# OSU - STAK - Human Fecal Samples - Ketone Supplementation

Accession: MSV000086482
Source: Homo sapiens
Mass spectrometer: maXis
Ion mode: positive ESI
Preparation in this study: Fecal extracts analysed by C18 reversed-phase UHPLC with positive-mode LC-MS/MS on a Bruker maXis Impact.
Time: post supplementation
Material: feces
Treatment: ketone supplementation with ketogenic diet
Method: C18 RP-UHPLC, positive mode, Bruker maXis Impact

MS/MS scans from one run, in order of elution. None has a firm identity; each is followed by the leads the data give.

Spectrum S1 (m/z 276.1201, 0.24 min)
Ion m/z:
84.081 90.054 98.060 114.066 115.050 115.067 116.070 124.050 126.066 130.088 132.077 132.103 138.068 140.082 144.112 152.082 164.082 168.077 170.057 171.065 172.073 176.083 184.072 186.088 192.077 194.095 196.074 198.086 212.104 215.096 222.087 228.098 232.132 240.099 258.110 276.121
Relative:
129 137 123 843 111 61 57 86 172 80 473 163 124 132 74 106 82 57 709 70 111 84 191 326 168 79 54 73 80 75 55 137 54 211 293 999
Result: Best ion formula, uncertain: C10H18N3O6+. The call may need more than this one scan.
Peak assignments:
- 276.121 C10H18N3O6+ (precursor)
- 258.110 C10H16N3O5+ loss of H2O
- 240.099 C10H14N3O4+ loss of 2 H2O
- 232.132 C9H18N3O4+ loss of CO2
- 228.098 C9H14N3O4+ loss of CH4O2
- 222.087 C10H12N3O3+ loss of 3 H2O
- 212.104 C9H14N3O3+ loss of CH2O2 + H2O
- 198.086 C8H12N3O3+ loss of C2H6O3
- 192.077 C9H10N3O2+ loss of CH8O4
- 186.088 C7H12N3O3+ loss of C3H6O3
- 184.072 C7H10N3O3+ loss of C3H8O3
- 176.083 C9H10N3O+
- 172.073 C6H10N3O3+
- 171.065 C8H11O4+
- 170.057 C6H8N3O3+
- 168.077 C7H10N3O2+
- 164.082 C8H10N3O+
- 152.082 C7H10N3O+
- 140.082 C6H10N3O+
- 132.103 C6H14NO2+
- 132.077 C4H10N3O2+
- 126.066 C5H8N3O+
- 124.050 C5H6N3O+
- 115.050 C4H7N2O2+
- 114.066 C4H8N3O+
- 98.060 C5H8NO+
- 90.054 C3H8NO2+
- 84.081 C5H10N+

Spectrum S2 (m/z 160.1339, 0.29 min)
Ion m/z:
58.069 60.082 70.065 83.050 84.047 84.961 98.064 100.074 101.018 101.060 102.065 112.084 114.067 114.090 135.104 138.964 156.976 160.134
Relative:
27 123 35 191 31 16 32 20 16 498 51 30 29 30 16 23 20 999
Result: The ion is C8H18NO2+. A better scan would help confirm this.
Peak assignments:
- 160.134 C8H18NO2+ (precursor)
- 101.060 C5H9O2+ loss of C3H9N
- 83.050 C5H7O+ loss of C3H11NO
- 70.065 C4H8N+ loss of C4H10O2
- 60.082 C3H10N+
Possible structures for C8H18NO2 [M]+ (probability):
- (2-hydroxy-4-oxopentyl)-trimethylazanium, CC(=O)CC(O)C[N+](C)(C)C, p=0.21
- not listed, p=0.79

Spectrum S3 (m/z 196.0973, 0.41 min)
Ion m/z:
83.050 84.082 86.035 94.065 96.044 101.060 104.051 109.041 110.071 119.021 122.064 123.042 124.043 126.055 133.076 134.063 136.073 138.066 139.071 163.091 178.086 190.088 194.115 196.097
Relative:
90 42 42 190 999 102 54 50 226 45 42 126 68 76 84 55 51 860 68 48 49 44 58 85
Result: Ion C10H14NO3+, likely [M+H]+ of C10H13NO3; structure open. A better scan would help confirm this.
Peak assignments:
- 196.097 C10H14NO3+ (precursor)
- 178.086 C10H12NO2+ loss of H2O
- 126.055 C6H8NO2+ loss of C4H6O
- 101.060 C5H9O2+ loss of C5H5NO
- 96.044 C5H6NO+
- 94.065 C6H8N+
- 84.082 C5H10N+
- 83.050 C5H7O+

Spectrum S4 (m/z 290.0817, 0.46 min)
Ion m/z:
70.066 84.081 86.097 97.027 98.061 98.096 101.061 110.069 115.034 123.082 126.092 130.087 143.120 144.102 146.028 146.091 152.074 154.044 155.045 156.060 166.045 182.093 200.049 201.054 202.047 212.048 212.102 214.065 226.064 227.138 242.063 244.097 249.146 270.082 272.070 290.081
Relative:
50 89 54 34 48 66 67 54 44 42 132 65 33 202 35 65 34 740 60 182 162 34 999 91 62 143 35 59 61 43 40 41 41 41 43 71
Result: Tentative formulas, best first: C10H16N3O5S+ (93% of fragment height). If right, neutral C10H15N3O5S, [M+H]+. If C10H16N3O5S+: peaks explained: 272.070 C10H14N3O4S+, 226.064 C9H12N3O2S+, 214.065 C8H12N3O2S+, 212.048 C8H10N3O2S+, 202.047 C6H8N3O5+, 200.049 C7H10N3O2S+, 166.045 C7H8N3S+, 156.060 C6H10N3S+, 154.044 C6H8N3S+, 144.102 C7H14NO2+, 130.087 C6H12NO2+, 126.092 C7H12NO+, 123.082 C8H11O+, 101.061 C5H9O2+, 98.096 C6H12N+, 98.061 C5H8NO+, 86.097 C5H12N+, 84.081 C5H10N+, 70.066 C4H8N+. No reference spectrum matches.

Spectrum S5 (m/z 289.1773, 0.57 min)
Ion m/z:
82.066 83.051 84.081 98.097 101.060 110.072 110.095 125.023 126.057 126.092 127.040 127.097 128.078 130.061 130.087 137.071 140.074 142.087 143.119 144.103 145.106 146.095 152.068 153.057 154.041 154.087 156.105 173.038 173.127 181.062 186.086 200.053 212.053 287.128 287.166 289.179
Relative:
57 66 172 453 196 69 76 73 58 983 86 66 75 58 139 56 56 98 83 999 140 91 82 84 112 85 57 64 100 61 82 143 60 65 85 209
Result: Ion C13H25N2O5+, likely [M+H]+ of C13H24N2O5; structure open. Likely class: Carboxylic acids and derivatives. A better scan would help confirm this.
Peak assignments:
- 289.179 C13H25N2O5+ (precursor)
- 154.087 C8H12NO2+
- 144.103 C7H14NO2+
- 143.119 C7H15N2O+
- 142.087 C7H12NO2+
- 137.071 C7H9N2O+
- 130.087 C6H12NO2+
- 127.040 C6H7O3+
- 126.092 C7H12NO+
- 125.023 C6H5O3+
- 101.060 C5H9O2+
- 98.097 C6H12N+
- 84.081 C5H10N+
- 82.066 C5H8N+

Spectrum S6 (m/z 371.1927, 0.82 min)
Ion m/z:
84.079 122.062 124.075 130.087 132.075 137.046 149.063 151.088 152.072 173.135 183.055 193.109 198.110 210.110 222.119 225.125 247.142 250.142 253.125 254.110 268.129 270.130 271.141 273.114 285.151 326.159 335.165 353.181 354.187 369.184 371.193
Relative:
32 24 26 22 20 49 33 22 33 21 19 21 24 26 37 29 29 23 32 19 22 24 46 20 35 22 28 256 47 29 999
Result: Neutral losses: H2O to 353.181. Low-mass fragments fit 152.072 C8H10NO2+. No formula scored well. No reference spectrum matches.

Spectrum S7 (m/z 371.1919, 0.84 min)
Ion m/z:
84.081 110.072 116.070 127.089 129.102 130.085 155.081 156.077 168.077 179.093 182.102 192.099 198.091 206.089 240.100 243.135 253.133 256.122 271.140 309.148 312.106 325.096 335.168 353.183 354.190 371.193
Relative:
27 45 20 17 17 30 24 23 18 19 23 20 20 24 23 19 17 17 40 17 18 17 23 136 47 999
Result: Neutral losses: H2O to 353.183. Low-mass fragments fit 116.070 C5H10NO2+, 84.081 C5H10N+. Tentative formulas, best first: C14H28N4NaO6+ (96% of fragment height); C16H27N4O6+ (92% of fragment height). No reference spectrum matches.

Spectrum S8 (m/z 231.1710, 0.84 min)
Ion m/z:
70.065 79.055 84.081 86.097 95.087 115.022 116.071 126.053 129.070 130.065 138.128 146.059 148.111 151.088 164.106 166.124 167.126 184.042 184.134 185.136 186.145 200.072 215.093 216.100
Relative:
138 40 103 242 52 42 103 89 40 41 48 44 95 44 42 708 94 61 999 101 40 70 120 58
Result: Ion C11H23N2O3+, likely [M+H]+ of C11H22N2O3; structure open. Likely class: Carboxylic acids and derivatives. A better scan would help confirm this.
Peak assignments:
- 184.134 C10H18NO2+ loss of CH5NO
- 166.124 C10H16NO+ loss of CH7NO2
- 151.088 C8H11N2O+ loss of C3H12O2
- 148.111 C10H14N+ loss of CH9NO3
- 138.128 C9H16N+ loss of C2H7NO3
- 116.071 C5H10NO2+
- 95.087 C7H11+
- 86.097 C5H12N+
- 84.081 C5H10N+
- 70.065 C4H8N+

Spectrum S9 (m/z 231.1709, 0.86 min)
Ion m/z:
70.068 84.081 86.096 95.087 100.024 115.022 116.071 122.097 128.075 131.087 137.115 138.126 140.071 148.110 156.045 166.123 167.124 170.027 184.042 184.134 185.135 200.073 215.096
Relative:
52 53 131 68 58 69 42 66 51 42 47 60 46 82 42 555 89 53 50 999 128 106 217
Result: Ion C11H23N2O3+, likely [M+H]+ of C11H22N2O3; structure open. Likely class: Carboxylic acids and derivatives. A better scan would help confirm this.
Peak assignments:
- 184.134 C10H18NO2+ loss of CH5NO
- 166.123 C10H16NO+ loss of CH7NO2
- 122.097 C8H12N+
- 116.071 C5H10NO2+
- 95.087 C7H11+
- 86.096 C5H12N+
- 84.081 C5H10N+

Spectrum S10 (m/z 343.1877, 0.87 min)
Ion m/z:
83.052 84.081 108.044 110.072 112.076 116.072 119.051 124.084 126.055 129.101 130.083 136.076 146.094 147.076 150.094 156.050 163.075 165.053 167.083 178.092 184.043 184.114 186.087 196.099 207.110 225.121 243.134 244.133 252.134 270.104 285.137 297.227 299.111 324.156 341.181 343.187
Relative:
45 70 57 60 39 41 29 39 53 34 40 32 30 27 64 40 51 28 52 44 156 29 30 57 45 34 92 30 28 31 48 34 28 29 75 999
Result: Low-mass fragments fit 147.076 C5H11N2O3+, 116.072 C5H10NO2+, 84.081 C5H10N+. No formula scored well. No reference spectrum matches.

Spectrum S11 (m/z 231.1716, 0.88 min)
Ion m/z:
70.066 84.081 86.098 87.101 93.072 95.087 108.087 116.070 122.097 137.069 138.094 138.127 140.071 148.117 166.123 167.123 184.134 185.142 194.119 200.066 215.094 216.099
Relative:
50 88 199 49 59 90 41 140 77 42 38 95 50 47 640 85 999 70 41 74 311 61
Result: Ion C11H23N2O3+, likely [M+H]+ of C11H22N2O3; structure open. Likely class: Carboxylic acids and derivatives. A better scan would help confirm this.
Peak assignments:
- 184.134 C10H18NO2+ loss of CH5NO
- 166.123 C10H16NO+ loss of CH7NO2
- 138.127 C9H16N+ loss of C2H7NO3
- 122.097 C8H12N+
- 116.070 C5H10NO2+
- 95.087 C7H11+
- 86.098 C5H12N+
- 84.081 C5H10N+
- 70.066 C4H8N+

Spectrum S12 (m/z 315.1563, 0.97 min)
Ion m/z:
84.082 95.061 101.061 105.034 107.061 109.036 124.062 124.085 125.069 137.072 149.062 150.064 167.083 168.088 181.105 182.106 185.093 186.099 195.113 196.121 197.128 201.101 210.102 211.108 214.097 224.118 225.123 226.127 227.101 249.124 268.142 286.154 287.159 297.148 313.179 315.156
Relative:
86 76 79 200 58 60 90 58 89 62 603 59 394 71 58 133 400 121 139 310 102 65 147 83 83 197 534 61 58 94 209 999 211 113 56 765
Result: Low-mass fragments fit 101.061 C5H9O2+, 95.061 C5H7N2+, 84.082 C5H10N+. No formula scored well. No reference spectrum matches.

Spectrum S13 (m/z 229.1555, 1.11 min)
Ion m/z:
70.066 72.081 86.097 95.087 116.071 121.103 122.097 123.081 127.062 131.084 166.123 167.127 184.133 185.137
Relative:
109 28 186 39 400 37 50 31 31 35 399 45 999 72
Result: Ion C11H21N2O3+, likely [M+H]+ of C11H20N2O3; structure open. Likely class: Carboxylic acids and derivatives.
Peak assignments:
- 184.133 C10H18NO2+ loss of CH3NO
- 166.123 C10H16NO+ loss of CH5NO2
- 122.097 C8H12N+
- 116.071 C5H10NO2+
- 86.097 C5H12N+
- 70.066 C4H8N+

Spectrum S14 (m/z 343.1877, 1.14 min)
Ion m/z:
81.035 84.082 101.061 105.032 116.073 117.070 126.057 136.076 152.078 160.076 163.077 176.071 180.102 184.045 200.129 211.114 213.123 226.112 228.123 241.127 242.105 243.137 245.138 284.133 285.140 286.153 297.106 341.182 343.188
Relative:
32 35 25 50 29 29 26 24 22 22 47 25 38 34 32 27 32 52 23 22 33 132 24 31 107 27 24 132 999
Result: Low-mass fragments fit 117.070 C9H9+, 84.082 C5H10N+, 81.035 C5H5O+. No formula scored well. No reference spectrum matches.

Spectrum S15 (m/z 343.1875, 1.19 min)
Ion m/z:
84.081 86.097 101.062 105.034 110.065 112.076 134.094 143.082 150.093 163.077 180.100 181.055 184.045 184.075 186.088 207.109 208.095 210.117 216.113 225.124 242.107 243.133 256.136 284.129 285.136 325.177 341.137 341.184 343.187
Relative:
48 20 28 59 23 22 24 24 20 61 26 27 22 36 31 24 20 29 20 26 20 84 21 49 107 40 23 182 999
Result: Neutral losses: H2O to 325.177. Low-mass fragments fit 86.097 C5H12N+, 84.081 C5H10N+. No formula scored well. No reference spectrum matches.

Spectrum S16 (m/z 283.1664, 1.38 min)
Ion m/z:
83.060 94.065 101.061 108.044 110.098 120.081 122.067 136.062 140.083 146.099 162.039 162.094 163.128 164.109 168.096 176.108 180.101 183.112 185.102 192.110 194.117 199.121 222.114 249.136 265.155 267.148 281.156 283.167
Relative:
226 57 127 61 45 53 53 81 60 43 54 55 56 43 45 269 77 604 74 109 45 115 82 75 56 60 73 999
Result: Low-mass fragments fit 120.081 C8H10N+, 110.098 C7H12N+, 101.061 C5H9O2+, 94.065 C6H8N+, 83.060 C4H7N2+. No formula scored well. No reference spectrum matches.
